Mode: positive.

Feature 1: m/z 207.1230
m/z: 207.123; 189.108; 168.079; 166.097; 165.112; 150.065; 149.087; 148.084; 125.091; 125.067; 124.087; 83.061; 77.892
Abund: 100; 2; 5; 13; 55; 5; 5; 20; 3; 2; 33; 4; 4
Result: C10H15N4O+; most likely C10H14N4O as [M+H]+. No structure assigned. (p = 0.81). RT = 8.6 min.
Assigned peaks: 207.123: C10H15N4O+ precursor | 166.097: C8H12N3O+ | 165.112: C8H13N4+ | 124.087: C6H10N3+ | 83.061: C4H7N2+

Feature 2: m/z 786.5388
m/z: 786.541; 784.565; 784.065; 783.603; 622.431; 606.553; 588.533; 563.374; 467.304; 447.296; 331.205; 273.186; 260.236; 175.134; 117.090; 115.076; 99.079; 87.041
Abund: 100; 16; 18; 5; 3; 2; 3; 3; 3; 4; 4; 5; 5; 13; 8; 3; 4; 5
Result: Tentative composition C46H77NO7P+. A better scan would help confirm this. RT = 8.5 min

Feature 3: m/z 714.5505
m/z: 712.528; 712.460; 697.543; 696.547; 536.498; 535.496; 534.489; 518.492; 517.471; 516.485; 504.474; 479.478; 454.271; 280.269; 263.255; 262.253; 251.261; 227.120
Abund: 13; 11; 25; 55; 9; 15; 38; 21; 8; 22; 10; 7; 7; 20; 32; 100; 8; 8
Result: C40H76NO9+; most likely C40H75NO9 as [M+H]+. No structure assigned. A better scan would help confirm this. (p = 0.91). RT = 8.5 min.
Assigned peaks: 534.489: C34H64NO3+ | 518.492: C34H64NO2+ | 504.474: C33H62NO2+ | 262.253: C18H32N+

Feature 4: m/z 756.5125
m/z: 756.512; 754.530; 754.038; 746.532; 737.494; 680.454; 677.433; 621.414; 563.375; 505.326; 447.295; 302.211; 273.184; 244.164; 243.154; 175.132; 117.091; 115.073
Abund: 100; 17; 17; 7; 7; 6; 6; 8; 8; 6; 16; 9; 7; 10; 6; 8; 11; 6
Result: Tentative composition C41H75NO9P+. A better scan would help confirm this. RT = 8.5 min

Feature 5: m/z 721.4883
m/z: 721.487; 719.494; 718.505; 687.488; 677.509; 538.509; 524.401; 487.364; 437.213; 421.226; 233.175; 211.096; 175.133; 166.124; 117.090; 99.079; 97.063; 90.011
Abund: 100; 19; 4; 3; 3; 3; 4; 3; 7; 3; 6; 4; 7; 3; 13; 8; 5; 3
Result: Tentative composition C39H70NaO10+. A better scan would help confirm this. RT = 8.5 min

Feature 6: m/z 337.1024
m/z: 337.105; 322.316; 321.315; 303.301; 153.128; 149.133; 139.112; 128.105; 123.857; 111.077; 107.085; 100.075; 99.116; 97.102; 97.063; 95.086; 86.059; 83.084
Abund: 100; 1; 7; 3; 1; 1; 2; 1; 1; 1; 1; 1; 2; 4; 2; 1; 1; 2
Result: Tentative composition C18H18NaO5+. A better scan would help confirm this. RT = 8.4 min

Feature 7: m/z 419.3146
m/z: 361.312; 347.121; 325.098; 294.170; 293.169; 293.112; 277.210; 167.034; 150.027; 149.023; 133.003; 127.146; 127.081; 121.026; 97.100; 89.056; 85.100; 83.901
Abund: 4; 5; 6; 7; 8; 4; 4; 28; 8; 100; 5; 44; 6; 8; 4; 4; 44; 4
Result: C26H43O4+; most likely C26H42O4 as [M+H]+. No structure assigned. Class: Benzene and substituted derivatives. A better scan would help confirm this. (p = 0.81). RT = 8.7 min.
Ranked candidates for C26H42O4 [M+H]+: 0.23 Diisononyl phthalate, CC(C)CCCCCCOC(=O)c1ccccc1C(=O)OCCCCCCC(C)C | 0.04 bis(4,5-dimethylheptyl) benzene-1,2-dicarboxylate, CCC(C)C(C)CCCOC(=O)c1ccccc1C(=O)OCCCC(C)C(C)CC | 0.03 CCCC(C)(C)CCCOC(=O)c1ccccc1C(=O)OCCCC(C)CC(C)C | 0.03 Bis(3,5,5-trimethylhexyl) phthalate, CC(CCOC(=O)c1ccccc1C(=O)OCCC(C)CC(C)(C)C)CC(C)(C)C | 0.67 something else
Assigned peaks: 167.034: C8H7O4+ | 149.023: C8H5O3+

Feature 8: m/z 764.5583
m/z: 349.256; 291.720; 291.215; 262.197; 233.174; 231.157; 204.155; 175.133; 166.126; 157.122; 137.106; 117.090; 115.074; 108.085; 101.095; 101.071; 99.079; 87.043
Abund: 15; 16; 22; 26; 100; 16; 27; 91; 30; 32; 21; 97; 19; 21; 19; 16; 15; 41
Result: Tentative composition C44H79NO7P+. A better scan would help confirm this. RT = 8.6 min

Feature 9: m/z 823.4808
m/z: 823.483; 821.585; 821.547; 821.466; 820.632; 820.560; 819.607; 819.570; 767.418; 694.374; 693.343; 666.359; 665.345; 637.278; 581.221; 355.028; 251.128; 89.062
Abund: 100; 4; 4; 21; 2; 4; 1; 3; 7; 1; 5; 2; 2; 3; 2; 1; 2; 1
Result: Ion formula C42H72NaO14+; adduct and structure open. A better scan would help confirm this. RT = 8.7 min

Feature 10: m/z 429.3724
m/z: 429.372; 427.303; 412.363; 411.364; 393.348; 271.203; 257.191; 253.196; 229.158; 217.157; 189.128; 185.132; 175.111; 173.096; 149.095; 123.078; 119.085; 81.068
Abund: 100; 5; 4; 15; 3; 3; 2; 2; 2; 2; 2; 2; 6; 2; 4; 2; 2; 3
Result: Tentative composition C29H49O2+. RT = 8.5 min

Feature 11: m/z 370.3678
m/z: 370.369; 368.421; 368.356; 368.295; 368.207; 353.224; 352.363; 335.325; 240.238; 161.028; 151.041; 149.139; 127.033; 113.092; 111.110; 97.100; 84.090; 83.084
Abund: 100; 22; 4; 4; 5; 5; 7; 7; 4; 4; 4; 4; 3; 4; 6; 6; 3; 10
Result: Tentative composition C23H48NO2+. RT = 8.7 min

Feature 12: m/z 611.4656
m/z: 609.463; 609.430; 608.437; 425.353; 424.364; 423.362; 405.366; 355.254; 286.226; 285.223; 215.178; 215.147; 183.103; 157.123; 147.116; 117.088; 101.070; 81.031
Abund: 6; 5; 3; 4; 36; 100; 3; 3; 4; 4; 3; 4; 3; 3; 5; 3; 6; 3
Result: C39H63O5+; most likely C39H62O5 as [M+H]+. No structure assigned. (p = 0.82). RT = 8.7 min.
Assigned peaks: 423.362: C30H47O+ | 147.116: C11H15+

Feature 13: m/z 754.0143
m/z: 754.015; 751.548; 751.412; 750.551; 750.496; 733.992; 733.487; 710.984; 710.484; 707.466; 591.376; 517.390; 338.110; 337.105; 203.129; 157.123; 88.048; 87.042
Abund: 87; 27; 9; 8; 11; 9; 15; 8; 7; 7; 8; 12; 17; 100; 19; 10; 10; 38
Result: Unknown. RT = 8.8 min

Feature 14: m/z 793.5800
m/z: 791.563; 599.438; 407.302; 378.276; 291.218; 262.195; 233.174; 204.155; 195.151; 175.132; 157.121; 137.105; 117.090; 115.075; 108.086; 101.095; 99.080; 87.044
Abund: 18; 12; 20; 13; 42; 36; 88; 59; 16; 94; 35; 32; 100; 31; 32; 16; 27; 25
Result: Low-mass fragments fit 87.044 C4H7O2+. RT = 8.8 min

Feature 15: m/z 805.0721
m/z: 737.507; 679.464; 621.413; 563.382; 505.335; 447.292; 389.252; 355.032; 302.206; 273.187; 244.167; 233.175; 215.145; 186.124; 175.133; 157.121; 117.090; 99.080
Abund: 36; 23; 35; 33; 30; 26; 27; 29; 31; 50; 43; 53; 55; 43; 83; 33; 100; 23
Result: Unknown. RT = 8.8 min

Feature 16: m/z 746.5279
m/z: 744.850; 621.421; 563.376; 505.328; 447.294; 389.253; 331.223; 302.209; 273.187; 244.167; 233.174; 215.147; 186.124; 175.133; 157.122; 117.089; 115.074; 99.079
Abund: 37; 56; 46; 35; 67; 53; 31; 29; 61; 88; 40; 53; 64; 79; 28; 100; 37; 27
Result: No annotation. RT = 8.4 min

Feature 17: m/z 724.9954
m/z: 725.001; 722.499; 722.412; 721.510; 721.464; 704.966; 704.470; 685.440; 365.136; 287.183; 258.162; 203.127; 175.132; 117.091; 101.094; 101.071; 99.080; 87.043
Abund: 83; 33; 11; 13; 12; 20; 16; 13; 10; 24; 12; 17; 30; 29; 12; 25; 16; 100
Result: Low-mass fragments fit 117.091 C6H13O2+, 101.071 C4H9N2O+, 87.043 C4H7O2+. RT = 8.6 min

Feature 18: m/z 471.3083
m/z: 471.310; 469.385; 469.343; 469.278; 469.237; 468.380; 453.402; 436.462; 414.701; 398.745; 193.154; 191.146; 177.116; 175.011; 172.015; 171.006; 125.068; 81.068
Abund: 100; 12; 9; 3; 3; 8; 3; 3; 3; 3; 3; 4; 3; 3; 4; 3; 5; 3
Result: No annotation. RT = 8.7 min

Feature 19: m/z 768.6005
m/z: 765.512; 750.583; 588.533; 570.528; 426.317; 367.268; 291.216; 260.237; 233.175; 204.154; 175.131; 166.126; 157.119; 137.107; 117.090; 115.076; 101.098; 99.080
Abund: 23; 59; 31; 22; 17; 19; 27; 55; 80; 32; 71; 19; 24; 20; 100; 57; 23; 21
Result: Tentative composition C44H82NO9+. A better scan would help confirm this. RT = 8.6 min

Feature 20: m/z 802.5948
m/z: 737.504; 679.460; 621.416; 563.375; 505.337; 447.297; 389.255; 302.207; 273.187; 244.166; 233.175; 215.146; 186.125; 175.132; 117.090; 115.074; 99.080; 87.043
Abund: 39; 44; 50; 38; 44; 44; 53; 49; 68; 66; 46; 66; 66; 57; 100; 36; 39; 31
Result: Low-mass fragments fit 87.043 C4H7O2+. RT = 8.8 min

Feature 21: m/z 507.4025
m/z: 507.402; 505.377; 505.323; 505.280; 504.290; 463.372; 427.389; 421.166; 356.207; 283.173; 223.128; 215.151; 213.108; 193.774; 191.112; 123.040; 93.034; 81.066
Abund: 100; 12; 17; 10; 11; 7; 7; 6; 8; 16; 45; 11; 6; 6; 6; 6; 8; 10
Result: Tentative composition C29H56NaO5+. A better scan would help confirm this. RT = 8.5 min

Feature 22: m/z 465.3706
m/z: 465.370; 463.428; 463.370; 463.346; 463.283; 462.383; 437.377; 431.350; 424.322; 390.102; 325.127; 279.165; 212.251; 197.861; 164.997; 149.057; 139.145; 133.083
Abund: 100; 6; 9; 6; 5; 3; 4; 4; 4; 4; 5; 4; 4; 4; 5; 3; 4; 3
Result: Tentative composition C30H50NaO2+. A better scan would help confirm this. RT = 8.7 min

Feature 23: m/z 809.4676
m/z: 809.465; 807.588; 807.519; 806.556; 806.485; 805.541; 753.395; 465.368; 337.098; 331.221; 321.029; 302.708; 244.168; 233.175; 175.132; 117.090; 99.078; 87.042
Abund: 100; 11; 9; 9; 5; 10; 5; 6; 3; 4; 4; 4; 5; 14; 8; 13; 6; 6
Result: Tentative composition C43H69O14+. RT = 8.7 min

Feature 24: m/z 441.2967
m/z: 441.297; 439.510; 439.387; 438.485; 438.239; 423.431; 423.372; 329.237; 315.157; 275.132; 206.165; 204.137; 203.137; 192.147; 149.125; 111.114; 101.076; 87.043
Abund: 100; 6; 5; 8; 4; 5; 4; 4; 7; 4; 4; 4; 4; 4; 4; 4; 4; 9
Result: Tentative composition C26H42NaO4+. RT = 8.7 min

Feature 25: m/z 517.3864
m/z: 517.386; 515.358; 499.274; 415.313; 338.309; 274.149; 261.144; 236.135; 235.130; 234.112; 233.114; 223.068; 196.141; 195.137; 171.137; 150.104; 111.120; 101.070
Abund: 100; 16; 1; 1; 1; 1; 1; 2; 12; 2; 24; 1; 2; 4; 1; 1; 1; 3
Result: C30H54NaO5+; most likely C30H54O5 as [M+Na]+. No structure assigned. A better scan would help confirm this. (p = 0.82). RT = 8.8 min.
Assigned peaks: 517.386: C30H54NaO5+ precursor | 235.130: C12H20NaO3+ | 233.114: C12H18NaO3+ | 195.137: C12H19O2+ | 171.137: C10H19O2+

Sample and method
Species: Homo sapiens
Acquired on: maXis
Material: feces
Data set: Danone fermentation study
Keywords: fecal, fermentation, fermented foods
